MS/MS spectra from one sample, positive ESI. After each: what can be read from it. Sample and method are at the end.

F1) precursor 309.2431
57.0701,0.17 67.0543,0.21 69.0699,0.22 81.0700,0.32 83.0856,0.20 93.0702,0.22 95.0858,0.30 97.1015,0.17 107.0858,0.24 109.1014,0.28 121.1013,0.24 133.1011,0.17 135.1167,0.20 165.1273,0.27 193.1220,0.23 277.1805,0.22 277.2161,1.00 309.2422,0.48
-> A weak lead: FA 18:3;O methyl ester, C19H32O3, [M+H]+. It comes off at 587 s.
Fragment ions: 309.2422: C19H33O3+ precursor; 277.2161: C18H29O2+; 193.1220: C12H17O2+; 165.1273: C11H17O+; 135.1167: C10H15+; 133.1011: C10H13+; 121.1013: C9H13+; 109.1014: C8H13+; 107.0858: C8H11+; 97.1015: C7H13+; 95.0858: C7H11+; 93.0702: C7H9+; 83.0856: C6H11+; 81.0700: C6H9+; 69.0699: C5H9+; 67.0543: C5H7+; 57.0701: C4H9+

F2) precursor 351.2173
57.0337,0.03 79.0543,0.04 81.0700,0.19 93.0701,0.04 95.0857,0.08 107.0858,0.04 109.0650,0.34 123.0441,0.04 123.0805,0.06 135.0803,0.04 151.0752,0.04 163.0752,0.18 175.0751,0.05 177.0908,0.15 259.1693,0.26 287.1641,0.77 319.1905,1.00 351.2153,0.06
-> Ion C20H31O5+, likely [M+H]+ of C20H30O5; structure open. It comes off at 589 s.
Fragment ions: 351.2153: C20H31O5+ precursor; 319.1905: C19H27O4+; 287.1641: C18H23O3+; 259.1693: C17H23O2+; 177.0908: C11H13O2+; 175.0751: C11H11O2+; 163.0752: C10H11O2+; 151.0752: C9H11O2+; 123.0441: C7H7O2+; 109.0650: C7H9O+; 95.0857: C7H11+; 93.0701: C7H9+; 81.0700: C6H9+

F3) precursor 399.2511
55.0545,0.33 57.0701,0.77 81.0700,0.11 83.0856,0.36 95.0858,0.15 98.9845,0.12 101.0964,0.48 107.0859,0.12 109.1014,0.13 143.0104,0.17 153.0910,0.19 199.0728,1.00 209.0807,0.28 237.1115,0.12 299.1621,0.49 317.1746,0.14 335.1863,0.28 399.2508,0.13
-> [M+H]+ of C18H39O7P, probably Tri(butoxyethyl)phosphate, CCCCOCCOP(=O)(OCCOCCCC)OCCOCCCC. Likely class: Organic phosphoric acids and derivatives. It comes off at 589 s.
Ranked candidates for C18H39O7P [M+H]+: Tri(butoxyethyl)phosphate, CCCCOCCOP(=O)(OCCOCCCC)OCCOCCCC (0.89); not listed (0.11)
Fragment ions: 399.2508: C18H40O7P+ precursor; 299.1621: C12H28O6P+; 199.0728: C6H16O5P+; 153.0910: C9H13O2+; 143.0104: C2H8O5P+; 109.1014: C8H13+; 107.0859: C8H11+; 101.0964: C6H13O+; 98.9845: H4O4P+; 95.0858: C7H11+; 83.0856: C6H11+; 81.0700: C6H9+; 57.0701: C4H9+; 55.0545: C4H7+

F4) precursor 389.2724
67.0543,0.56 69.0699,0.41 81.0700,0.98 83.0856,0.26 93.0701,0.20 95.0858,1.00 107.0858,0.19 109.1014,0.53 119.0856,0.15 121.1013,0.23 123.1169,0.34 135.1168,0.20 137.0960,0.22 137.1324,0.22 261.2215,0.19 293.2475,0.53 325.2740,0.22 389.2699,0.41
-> Candidate ion formulas, none certain: C21H41O4S+ (100% of fragment height). If right, neutral C21H40O4S, [M+H]+. Under C21H41O4S+: fragments: 325.2740 C20H37O3+, 293.2475 C19H33O2+, 261.2215 C18H29O+, 137.1324 C10H17+, 137.0960 C9H13O+, 135.1168 C10H15+, 123.1169 C9H15+, 121.1013 C9H13+, 119.0856 C9H11+, 109.1014 C8H13+, 107.0858 C8H11+, 95.0858 C7H11+, 93.0701 C7H9+, 83.0856 C6H11+, 81.0700 C6H9+, 69.0699 C5H9+, 67.0543 C5H7+. It comes off at 599 s.

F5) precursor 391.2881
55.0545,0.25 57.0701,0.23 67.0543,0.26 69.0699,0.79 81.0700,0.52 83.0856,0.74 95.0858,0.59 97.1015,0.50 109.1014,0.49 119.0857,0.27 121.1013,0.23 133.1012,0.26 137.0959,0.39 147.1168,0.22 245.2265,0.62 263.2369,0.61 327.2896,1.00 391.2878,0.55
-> Fragments with one fitting formula: 147.1168 C11H15+, 133.1012 C10H13+, 121.1013 C9H13+, 119.0857 C9H11+, 109.1014 C8H13+, 97.1015 C7H13+, 95.0858 C7H11+, 83.0856 C6H11+, 81.0700 C6H9+, 69.0699 C5H9+, 67.0543 C5H7+, 57.0701 C4H9+, 55.0545 C4H7+. Candidate ion formulas, none certain: C21H43O4S+ (100% of fragment height). It comes off at 604 s.

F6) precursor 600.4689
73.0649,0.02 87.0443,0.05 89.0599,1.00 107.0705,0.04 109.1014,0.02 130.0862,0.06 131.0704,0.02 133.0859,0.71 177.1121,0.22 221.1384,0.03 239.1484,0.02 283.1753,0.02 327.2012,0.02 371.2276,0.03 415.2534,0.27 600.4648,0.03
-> [M+NH4]+ of C30H62O10; probably Polidocanol, CCCCCCCCCCCCOCCOCCOCCOCCOCCOCCOCCOCCOCCO or a near isomer. Likely class: Organooxygen compounds. It comes off at 608 s.
Ranked candidates for C30H62O10 [M+NH4]+: Polidocanol, CCCCCCCCCCCCOCCOCCOCCOCCOCCOCCOCCOCCOCCO (0.86); not listed (0.14)
Fragment ions: 600.4648: C30H66NO10+ precursor; 415.2534: C18H39O10+; 177.1121: C8H17O4+; 133.0859: C6H13O3+; 107.0705: C4H11O3+; 89.0599: C4H9O2+; 87.0443: C4H7O2+

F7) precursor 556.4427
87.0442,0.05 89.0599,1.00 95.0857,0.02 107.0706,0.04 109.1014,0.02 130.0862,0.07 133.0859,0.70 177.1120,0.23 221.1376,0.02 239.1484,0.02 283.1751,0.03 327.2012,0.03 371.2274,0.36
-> [M+NH4]+ of C28H58O9; probably Octaethylene glycol monododecyl ether, CCCCCCCCCCCCOCCOCCOCCOCCOCCOCCOCCOCCO or a near isomer. It comes off at 609 s.
Ranked candidates for C28H58O9 [M+NH4]+: Octaethylene glycol monododecyl ether, CCCCCCCCCCCCOCCOCCOCCOCCOCCOCCOCCOCCO (0.74); not listed (0.26)
Fragment ions: 371.2274: C16H35O9+; 177.1120: C8H17O4+; 133.0859: C6H13O3+; 107.0706: C4H11O3+; 89.0599: C4H9O2+; 87.0442: C4H7O2+

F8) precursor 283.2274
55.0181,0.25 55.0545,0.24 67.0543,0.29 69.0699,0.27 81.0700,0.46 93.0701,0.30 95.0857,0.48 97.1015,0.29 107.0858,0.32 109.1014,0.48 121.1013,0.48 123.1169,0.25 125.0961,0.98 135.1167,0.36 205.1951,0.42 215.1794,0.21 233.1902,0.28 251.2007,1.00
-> A weak lead: FA 16:2;O methyl ester, C17H30O3, [M+H]+. It comes off at 609 s.
Fragment ions: 251.2007: C16H27O2+; 233.1902: C16H25O+; 215.1794: C16H23+; 205.1951: C15H25+; 135.1167: C10H15+; 125.0961: C8H13O+; 123.1169: C9H15+; 121.1013: C9H13+; 109.1014: C8H13+; 107.0858: C8H11+; 97.1015: C7H13+; 95.0857: C7H11+; 93.0701: C7H9+; 81.0700: C6H9+; 69.0699: C5H9+; 67.0543: C5H7+; 55.0545: C4H7+; 55.0181: C3H3O+

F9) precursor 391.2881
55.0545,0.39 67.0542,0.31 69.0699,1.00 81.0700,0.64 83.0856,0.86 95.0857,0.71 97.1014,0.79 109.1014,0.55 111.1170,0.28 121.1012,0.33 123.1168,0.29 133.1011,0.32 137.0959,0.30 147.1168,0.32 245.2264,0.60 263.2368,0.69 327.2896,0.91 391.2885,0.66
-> Fragments with one fitting formula: 147.1168 C11H15+, 137.0959 C9H13O+, 133.1011 C10H13+, 123.1168 C9H15+, 121.1012 C9H13+, 111.1170 C8H15+, 109.1014 C8H13+, 97.1014 C7H13+, 95.0857 C7H11+, 83.0856 C6H11+, 81.0700 C6H9+, 69.0699 C5H9+, 67.0542 C5H7+, 55.0545 C4H7+. Candidate ion formulas, none certain: C21H43O4S+ (100% of fragment height). It comes off at 610 s.

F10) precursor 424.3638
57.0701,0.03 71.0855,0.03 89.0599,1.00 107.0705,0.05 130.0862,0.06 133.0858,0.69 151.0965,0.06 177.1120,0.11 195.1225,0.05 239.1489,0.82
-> [M+NH4]+ of C22H46O6; probably Laureth-5, CCCCCCCCCCCCOCCOCCOCCOCCOCCO or a near isomer. Likely class: Organooxygen compounds. It comes off at 612 s.
Ranked candidates for C22H46O6 [M+NH4]+: Laureth-5, CCCCCCCCCCCCOCCOCCOCCOCCOCCO (0.49); CCCCCCCCCCC(C)OCCOCCOCCOCCOCCO (0.17); CCCCCCCCCC(CC)OCCOCCOCCOCCOCCO (0.09); CCCCCCCC(CCCC)OCCOCCOCCOCCOCCO (0.04); not listed (0.21)
Fragment ions: 239.1489: C10H23O6+; 195.1225: C8H19O5+; 151.0965: C6H15O4+; 107.0705: C4H11O3+

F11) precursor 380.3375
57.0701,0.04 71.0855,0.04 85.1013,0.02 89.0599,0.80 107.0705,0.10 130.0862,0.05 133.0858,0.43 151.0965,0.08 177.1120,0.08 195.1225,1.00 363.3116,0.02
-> Tentatively 3,6,9,12-Tetraoxatetracosan-1-ol, CCCCCCCCCCCCOCCOCCOCCOCCO or a related isomer (C20H42O5, [M+NH4]+). It comes off at 613 s.
Ranked candidates for C20H42O5 [M+NH4]+: 3,6,9,12-Tetraoxatetracosan-1-ol, CCCCCCCCCCCCOCCOCCOCCOCCO (0.69); 2-[2-[2-(2-dodecan-2-yloxyethoxy)ethoxy]ethoxy]ethanol, CCCCCCCCCCC(C)OCCOCCOCCOCCO (0.09); 2-[2-[2-(2-dodecan-3-yloxyethoxy)ethoxy]ethoxy]ethanol, CCCCCCCCCC(CC)OCCOCCOCCOCCO (0.06); not listed (0.16)
Fragment ions: 195.1225: C8H19O5+; 151.0965: C6H15O4+; 107.0705: C4H11O3+

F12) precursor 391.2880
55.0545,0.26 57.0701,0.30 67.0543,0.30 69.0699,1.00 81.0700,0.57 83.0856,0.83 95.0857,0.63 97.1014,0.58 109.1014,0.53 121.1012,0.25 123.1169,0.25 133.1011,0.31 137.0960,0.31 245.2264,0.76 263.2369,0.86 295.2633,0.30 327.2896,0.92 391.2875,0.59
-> Fragments with one fitting formula: 137.0960 C9H13O+, 133.1011 C10H13+, 123.1169 C9H15+, 121.1012 C9H13+, 109.1014 C8H13+, 97.1014 C7H13+, 95.0857 C7H11+, 83.0856 C6H11+, 81.0700 C6H9+, 69.0699 C5H9+, 67.0543 C5H7+, 57.0701 C4H9+, 55.0545 C4H7+. Candidate ion formulas, none certain: C21H43O4S+ (100% of fragment height). It comes off at 616 s.

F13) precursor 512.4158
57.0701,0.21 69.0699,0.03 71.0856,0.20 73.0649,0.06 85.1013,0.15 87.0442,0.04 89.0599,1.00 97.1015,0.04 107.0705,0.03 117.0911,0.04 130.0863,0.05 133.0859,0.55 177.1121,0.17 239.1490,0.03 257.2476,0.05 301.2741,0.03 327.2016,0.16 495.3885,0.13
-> Tentatively Dodecylheptaglycol, CCCCCCCCCCCCOCCOCCOCCOCCOCCOCCOCCO or a related isomer (C26H54O8, [M+NH4]+). It comes off at 616 s.
Ranked candidates for C26H54O8 [M+NH4]+: Dodecylheptaglycol, CCCCCCCCCCCCOCCOCCOCCOCCOCCOCCOCCO (0.39); not listed (0.61)
Fragment ions: 495.3885: C26H55O8+; 327.2016: C14H31O8+; 257.2476: C16H33O2+; 177.1121: C8H17O4+; 133.0859: C6H13O3+; 117.0911: C6H13O2+; 89.0599: C4H9O2+; 85.1013: C6H13+; 73.0649: C4H9O+; 71.0856: C5H11+; 57.0701: C4H9+

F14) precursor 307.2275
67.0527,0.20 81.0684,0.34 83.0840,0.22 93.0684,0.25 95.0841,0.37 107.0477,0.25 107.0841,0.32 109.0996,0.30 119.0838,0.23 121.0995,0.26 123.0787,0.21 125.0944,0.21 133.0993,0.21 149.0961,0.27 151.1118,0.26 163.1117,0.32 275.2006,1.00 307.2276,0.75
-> Composition C19H31O3+; not identified further. A better scan would help confirm this. It comes off at 617 s.

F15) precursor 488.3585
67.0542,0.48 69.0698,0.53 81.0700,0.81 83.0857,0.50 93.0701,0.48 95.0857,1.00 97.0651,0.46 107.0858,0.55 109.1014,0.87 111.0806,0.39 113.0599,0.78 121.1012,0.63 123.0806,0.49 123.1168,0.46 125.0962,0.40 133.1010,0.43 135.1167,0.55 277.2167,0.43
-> Tentative composition C26H50NO7+. It comes off at 621 s.
Fragment ions: 135.1167: C10H15+; 133.1010: C10H13+; 125.0962: C8H13O+; 123.1168: C9H15+; 121.1012: C9H13+; 113.0599: C6H9O2+; 111.0806: C7H11O+; 109.1014: C8H13+; 107.0858: C8H11+; 97.0651: C6H9O+; 95.0857: C7H11+; 93.0701: C7H9+; 83.0857: C6H11+; 81.0700: C6H9+; 69.0698: C5H9+; 67.0542: C5H7+

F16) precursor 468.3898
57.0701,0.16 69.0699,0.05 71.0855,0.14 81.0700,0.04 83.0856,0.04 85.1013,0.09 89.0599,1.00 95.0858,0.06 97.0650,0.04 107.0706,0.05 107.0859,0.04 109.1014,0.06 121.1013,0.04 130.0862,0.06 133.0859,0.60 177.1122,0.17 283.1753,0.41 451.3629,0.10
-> Ion C24H54NO7+, likely [M+NH4]+ of C24H50O7; structure open. It comes off at 623 s.
Ranked candidates for C24H50O7 [M+NH4]+: Hexaethylene glycol monododecyl ether, CCCCCCCCCCCCOCCOCCOCCOCCOCCOCCO (0.38); CCCCCCCCCCC(C)OCCOCCOCCOCCOCCOCCO (in silico) (0.05); not listed (0.57)
Fragment ions: 451.3629: C24H51O7+; 283.1753: C12H27O7+; 121.1013: C9H13+; 109.1014: C8H13+; 107.0859: C8H11+; 107.0706: C4H11O3+; 97.0650: C6H9O+; 95.0858: C7H11+; 85.1013: C6H13+; 83.0856: C6H11+; 81.0700: C6H9+; 71.0855: C5H11+; 69.0699: C5H9+; 57.0701: C4H9+

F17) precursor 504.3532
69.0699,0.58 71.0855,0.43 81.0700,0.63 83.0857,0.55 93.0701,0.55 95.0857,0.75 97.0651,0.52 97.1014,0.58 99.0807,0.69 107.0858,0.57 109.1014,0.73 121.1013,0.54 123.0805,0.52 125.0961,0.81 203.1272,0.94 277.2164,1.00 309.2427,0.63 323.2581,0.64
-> Tentative composition C26H50NO8+. This ion alone may not settle the call. It comes off at 623 s.
Fragment ions: 323.2581: C20H35O3+; 309.2427: C19H33O3+; 277.2164: C18H29O2+; 203.1272: C10H19O4+; 125.0961: C8H13O+; 121.1013: C9H13+; 109.1014: C8H13+; 107.0858: C8H11+; 99.0807: C6H11O+; 97.1014: C7H13+; 97.0651: C6H9O+; 95.0857: C7H11+; 93.0701: C7H9+; 83.0857: C6H11+; 81.0700: C6H9+; 71.0855: C5H11+; 69.0699: C5H9+

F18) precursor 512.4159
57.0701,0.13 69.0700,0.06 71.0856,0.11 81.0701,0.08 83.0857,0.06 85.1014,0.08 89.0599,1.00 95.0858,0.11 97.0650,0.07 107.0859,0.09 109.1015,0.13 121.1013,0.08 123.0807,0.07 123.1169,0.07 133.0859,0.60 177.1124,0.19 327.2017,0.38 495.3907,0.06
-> Tentatively Dodecylheptaglycol, CCCCCCCCCCCCOCCOCCOCCOCCOCCOCCOCCO or a related isomer (C26H54O8, [M+NH4]+). It comes off at 623 s.
Ranked candidates for C26H54O8 [M+NH4]+: Dodecylheptaglycol, CCCCCCCCCCCCOCCOCCOCCOCCOCCOCCOCCO (0.64); CCCCCCCC(CCCC)OCCOCCOCCOCCOCCOCCOCCO (0.03); not listed (0.33)
Fragment ions: 495.3907: C26H55O8+; 327.2017: C14H31O8+; 177.1124: C8H17O4+; 133.0859: C6H13O3+; 123.1169: C9H15+; 121.1013: C9H13+; 109.1015: C8H13+; 107.0859: C8H11+; 97.0650: C6H9O+; 95.0858: C7H11+; 89.0599: C4H9O2+; 85.1014: C6H13+; 83.0857: C6H11+; 81.0701: C6H9+; 71.0856: C5H11+; 69.0700: C5H9+; 57.0701: C4H9+

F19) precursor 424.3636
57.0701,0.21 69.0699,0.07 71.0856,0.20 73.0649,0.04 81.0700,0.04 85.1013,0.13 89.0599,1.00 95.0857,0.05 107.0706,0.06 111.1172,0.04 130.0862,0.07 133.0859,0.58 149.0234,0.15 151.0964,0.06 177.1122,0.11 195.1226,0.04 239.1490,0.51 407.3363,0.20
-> [M+NH4]+ of C22H46O6; probably Laureth-5, CCCCCCCCCCCCOCCOCCOCCOCCOCCO or a near isomer. Likely class: Organooxygen compounds. It comes off at 624 s.
Ranked candidates for C22H46O6 [M+NH4]+: Laureth-5, CCCCCCCCCCCCOCCOCCOCCOCCOCCO (0.78); not listed (0.22)
Fragment ions: 407.3363: C22H47O6+; 239.1490: C10H23O6+; 195.1226: C8H19O5+; 151.0964: C6H15O4+; 107.0706: C4H11O3+; 95.0857: C7H11+; 85.1013: C6H13+; 73.0649: C4H9O+; 71.0856: C5H11+; 69.0699: C5H9+; 57.0701: C4H9+

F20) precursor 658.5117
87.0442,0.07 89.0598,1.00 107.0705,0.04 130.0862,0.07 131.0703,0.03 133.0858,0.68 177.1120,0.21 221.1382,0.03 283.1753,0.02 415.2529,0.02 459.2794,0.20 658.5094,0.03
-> Ion C33H72NO11+, likely [M+NH4]+ of C33H68O11; structure open. Likely class: Organooxygen compounds. It comes off at 626 s.
Ranked candidates for C33H68O11 [M+NH4]+: C13-Alcohol-10-ethoxylate, CCCCCCCCCCCCCOCCOCCOCCOCCOCCOCCOCCOCCOCCOCCO (0.23); CCCCCCCCCCCC(C)OCCOCCOCCOCCOCCOCCOCCOCCOCCOCCO (0.20); CC(C)CCCCCCCCCCOCCOCCOCCOCCOCCOCCOCCOCCOCCOCCO (0.05); not listed (0.52)
Fragment ions: 658.5094: C33H72NO11+ precursor; 459.2794: C20H43O11+; 177.1120: C8H17O4+; 133.0858: C6H13O3+; 107.0705: C4H11O3+; 89.0598: C4H9O2+; 87.0442: C4H7O2+

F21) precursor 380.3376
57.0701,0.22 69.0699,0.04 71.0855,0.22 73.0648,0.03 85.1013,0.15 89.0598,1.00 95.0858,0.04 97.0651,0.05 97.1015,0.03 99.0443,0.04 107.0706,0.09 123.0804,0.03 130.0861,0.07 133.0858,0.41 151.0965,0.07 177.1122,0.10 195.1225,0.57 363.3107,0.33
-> [M+NH4]+ of C20H42O5; probably 3,6,9,12-Tetraoxatetracosan-1-ol, CCCCCCCCCCCCOCCOCCOCCOCCO or a near isomer. Likely class: Organooxygen compounds. It comes off at 626 s.
Ranked candidates for C20H42O5 [M+NH4]+: 3,6,9,12-Tetraoxatetracosan-1-ol, CCCCCCCCCCCCOCCOCCOCCOCCO (0.75); 2-[2-[2-[2-(3-methylundecoxy)ethoxy]ethoxy]ethoxy]ethanol, CCCCCCCCC(C)CCOCCOCCOCCOCCO (0.03); not listed (0.22)
Fragment ions: 363.3107: C20H43O5+; 195.1225: C8H19O5+; 151.0965: C6H15O4+; 107.0706: C4H11O3+; 97.0651: C6H9O+; 85.1013: C6H13+; 71.0855: C5H11+; 57.0701: C4H9+

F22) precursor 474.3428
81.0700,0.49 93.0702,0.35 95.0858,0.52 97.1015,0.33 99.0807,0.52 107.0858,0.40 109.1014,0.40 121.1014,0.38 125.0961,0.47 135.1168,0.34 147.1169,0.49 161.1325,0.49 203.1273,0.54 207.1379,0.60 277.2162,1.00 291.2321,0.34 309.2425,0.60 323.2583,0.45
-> Tentative composition C25H48NO7+. A better scan would help confirm this. It comes off at 628 s.
Fragment ions: 323.2583: C20H35O3+; 309.2425: C19H33O3+; 207.1379: C13H19O2+; 203.1273: C10H19O4+; 161.1325: C12H17+; 147.1169: C11H15+; 135.1168: C10H15+; 125.0961: C8H13O+; 121.1014: C9H13+; 109.1014: C8H13+; 107.0858: C8H11+; 99.0807: C6H11O+; 97.1015: C7H13+; 95.0858: C7H11+; 93.0702: C7H9+; 81.0700: C6H9+

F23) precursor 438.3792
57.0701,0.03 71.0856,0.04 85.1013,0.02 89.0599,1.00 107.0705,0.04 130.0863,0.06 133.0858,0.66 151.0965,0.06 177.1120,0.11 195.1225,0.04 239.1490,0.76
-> Ion C23H52NO6+, likely [M+NH4]+ of C23H48O6; structure open. Likely class: Organooxygen compounds. It comes off at 630 s.
Ranked candidates for C23H48O6 [M+NH4]+: 2-[2-[2-[2-(2-tridecoxyethoxy)ethoxy]ethoxy]ethoxy]ethanol, CCCCCCCCCCCCCOCCOCCOCCOCCOCCO (0.20); CCCCCCCCCCCC(C)OCCOCCOCCOCCOCCO (in silico) (0.11); not listed (0.69)
Fragment ions: 239.1490: C10H23O6+; 195.1225: C8H19O5+; 151.0965: C6H15O4+; 107.0705: C4H11O3+

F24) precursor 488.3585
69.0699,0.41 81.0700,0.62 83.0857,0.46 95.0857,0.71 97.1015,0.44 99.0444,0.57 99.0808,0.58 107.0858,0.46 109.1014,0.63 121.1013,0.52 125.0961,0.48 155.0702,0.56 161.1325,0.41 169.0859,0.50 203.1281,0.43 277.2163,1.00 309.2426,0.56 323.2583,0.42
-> Tentative composition C26H50NO7+. A better scan would help confirm this. It comes off at 635 s.
Fragment ions: 323.2583: C20H35O3+; 309.2426: C19H33O3+; 203.1281: C10H19O4+; 169.0859: C9H13O3+; 161.1325: C12H17+; 155.0702: C8H11O3+; 125.0961: C8H13O+; 121.1013: C9H13+; 109.1014: C8H13+; 107.0858: C8H11+; 99.0808: C6H11O+; 99.0444: C5H7O2+; 97.1015: C7H13+; 95.0857: C7H11+; 83.0857: C6H11+; 81.0700: C6H9+; 69.0699: C5H9+

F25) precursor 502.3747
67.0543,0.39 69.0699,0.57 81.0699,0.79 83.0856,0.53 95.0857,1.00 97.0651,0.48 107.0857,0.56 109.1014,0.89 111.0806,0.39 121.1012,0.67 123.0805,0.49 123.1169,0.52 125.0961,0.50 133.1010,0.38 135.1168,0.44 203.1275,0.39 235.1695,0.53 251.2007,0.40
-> Tentative composition C27H52NO7+. It comes off at 639 s.
Fragment ions: 251.2007: C16H27O2+; 235.1695: C15H23O2+; 203.1275: C10H19O4+; 135.1168: C10H15+; 133.1010: C10H13+; 125.0961: C8H13O+; 123.1169: C9H15+; 121.1012: C9H13+; 111.0806: C7H11O+; 109.1014: C8H13+; 107.0857: C8H11+; 97.0651: C6H9O+; 95.0857: C7H11+; 83.0856: C6H11+; 81.0699: C6H9+; 69.0699: C5H9+; 67.0543: C5H7+

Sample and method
Listed for the study as a whole: environmental samples, Synechococcus
Mass spectrometer: Q Exactive
Run details: method: positive mode, Q Exactive, MS2 DDA; material: marine DOM extract with 45 ug/mL algae extract added
Dataset: DOM LCMS Interlab Ring Trial - Lab 2
Accession: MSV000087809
